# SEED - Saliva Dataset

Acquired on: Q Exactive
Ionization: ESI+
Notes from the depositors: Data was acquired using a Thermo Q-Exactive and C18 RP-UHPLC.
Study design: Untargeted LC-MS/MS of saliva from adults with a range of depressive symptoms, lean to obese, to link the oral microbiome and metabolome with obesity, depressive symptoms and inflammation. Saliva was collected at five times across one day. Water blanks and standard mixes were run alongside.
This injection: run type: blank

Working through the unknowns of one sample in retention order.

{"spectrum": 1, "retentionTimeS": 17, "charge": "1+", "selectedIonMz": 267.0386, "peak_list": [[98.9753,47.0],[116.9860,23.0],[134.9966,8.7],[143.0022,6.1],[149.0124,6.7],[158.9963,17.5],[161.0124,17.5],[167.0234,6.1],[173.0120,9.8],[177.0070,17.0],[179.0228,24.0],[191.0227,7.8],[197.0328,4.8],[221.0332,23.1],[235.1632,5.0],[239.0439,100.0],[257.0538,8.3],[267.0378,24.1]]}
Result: Likely metal adduct ion. Estimated probability 0.75.

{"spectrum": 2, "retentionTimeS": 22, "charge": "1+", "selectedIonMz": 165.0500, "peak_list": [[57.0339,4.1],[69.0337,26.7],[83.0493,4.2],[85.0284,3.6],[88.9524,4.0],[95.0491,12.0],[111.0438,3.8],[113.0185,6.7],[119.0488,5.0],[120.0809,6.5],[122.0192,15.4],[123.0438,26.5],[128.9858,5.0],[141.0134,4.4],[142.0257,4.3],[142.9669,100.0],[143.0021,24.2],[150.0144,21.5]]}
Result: No formula scored well. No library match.

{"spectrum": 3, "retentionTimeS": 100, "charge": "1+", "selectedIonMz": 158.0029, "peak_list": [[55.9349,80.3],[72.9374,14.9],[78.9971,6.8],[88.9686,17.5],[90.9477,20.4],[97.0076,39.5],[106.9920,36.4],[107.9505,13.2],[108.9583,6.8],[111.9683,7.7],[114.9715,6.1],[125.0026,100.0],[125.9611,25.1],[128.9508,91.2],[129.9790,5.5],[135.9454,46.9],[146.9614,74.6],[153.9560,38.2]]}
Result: Likely inorganic or metal-containing ion. Estimated probability 0.80.

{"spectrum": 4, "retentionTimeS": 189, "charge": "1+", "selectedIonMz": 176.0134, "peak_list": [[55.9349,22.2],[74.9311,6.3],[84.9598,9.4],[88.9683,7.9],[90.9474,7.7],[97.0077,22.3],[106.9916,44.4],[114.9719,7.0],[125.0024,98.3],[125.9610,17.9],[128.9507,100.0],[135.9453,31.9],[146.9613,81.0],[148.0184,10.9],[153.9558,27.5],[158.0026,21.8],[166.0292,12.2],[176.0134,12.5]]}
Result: Neutral losses: H2O to 158.0026, CO to 148.0184. No formula scored well. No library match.

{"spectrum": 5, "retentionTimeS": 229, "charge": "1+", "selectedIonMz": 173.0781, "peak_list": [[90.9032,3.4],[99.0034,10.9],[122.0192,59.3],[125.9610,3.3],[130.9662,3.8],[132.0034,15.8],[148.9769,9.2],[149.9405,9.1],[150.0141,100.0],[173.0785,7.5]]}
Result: Ion formula probably C6H14NaO4+. This spectrum alone may not be enough to confirm it. Much of the strong signal is not assigned to this ion.

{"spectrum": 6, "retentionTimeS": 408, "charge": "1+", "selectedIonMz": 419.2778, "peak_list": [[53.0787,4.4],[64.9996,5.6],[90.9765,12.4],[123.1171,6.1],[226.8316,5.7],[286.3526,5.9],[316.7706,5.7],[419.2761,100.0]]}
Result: Ion formula probably C23H40NaO5+. This ion alone may not settle the call.

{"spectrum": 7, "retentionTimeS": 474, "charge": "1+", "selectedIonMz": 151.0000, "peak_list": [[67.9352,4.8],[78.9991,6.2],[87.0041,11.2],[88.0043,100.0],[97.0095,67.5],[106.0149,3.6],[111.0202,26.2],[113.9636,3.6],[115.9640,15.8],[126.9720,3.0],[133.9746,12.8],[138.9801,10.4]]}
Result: Neutral losses: NH3 to 133.9746, H2O + NH3 to 115.9640. No formula scored well. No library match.

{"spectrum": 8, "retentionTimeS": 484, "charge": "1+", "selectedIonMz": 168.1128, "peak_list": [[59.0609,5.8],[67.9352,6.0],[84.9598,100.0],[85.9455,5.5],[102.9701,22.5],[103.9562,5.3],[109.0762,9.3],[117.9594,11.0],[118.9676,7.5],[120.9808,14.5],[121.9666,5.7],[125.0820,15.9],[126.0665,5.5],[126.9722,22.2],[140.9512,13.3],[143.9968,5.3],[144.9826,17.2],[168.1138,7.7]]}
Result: Ion formula probably C8H14N3O+. Much of the strong signal is not assigned to this ion.

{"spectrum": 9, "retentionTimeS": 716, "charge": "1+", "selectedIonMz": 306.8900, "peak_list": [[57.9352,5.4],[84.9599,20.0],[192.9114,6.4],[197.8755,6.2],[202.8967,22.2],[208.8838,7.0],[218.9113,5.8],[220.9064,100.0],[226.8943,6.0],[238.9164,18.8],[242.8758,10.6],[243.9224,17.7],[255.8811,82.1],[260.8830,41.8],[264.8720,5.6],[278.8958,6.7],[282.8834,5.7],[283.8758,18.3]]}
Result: Likely inorganic or metal-containing ion. Estimated probability 0.80.
